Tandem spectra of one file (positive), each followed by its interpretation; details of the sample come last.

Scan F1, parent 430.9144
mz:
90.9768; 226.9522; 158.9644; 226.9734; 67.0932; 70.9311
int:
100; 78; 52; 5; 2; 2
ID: Probably not a sample metabolite as such: salt cluster ion, C6H6O12Na7+. Confidence 0.84. Elutes at 11.1 min.

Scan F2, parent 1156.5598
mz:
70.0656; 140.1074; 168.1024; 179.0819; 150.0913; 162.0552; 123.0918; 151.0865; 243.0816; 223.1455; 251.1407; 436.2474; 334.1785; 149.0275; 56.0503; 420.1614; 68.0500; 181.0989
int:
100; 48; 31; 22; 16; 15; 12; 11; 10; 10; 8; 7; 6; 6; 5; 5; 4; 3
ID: By mass alone: 123.0918 C7H11N2+, 70.0656 C4H8N+. Elutes at 5.6 min.

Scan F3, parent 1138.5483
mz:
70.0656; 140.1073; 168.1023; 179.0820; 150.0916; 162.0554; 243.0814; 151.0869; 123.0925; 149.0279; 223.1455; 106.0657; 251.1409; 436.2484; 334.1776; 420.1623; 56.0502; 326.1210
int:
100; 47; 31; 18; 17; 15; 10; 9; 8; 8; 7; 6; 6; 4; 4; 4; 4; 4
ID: By mass alone: 123.0925 C7H11N2+, 106.0657 C7H8N+, 70.0656 C4H8N+. Elutes at 5.6 min.

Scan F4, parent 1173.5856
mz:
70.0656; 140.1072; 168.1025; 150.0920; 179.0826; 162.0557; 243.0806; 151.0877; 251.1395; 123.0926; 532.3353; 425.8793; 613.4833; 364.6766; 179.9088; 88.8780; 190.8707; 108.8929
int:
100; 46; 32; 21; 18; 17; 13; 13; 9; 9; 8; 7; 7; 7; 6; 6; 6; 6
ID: By mass alone: 150.0920 C9H12NO+, 123.0926 C7H11N2+, 70.0656 C4H8N+. Elutes at 5.6 min.

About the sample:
Source: Cyanobacteria
MS platform: Q Exactive
Preparation in this study: Crude extract and SPE fractions of cyanobacterium; C18 Kinetex 100 x 2.1 mm 1.6 um column; Q Exactive positive mode data-dependent MS2 with varying top-N; 5 uL injection.
Method: Q Exactive positive, data-dependent top 4
Dataset: Cyanobacteria 2286 metabolomics on Q Exactive
MassIVE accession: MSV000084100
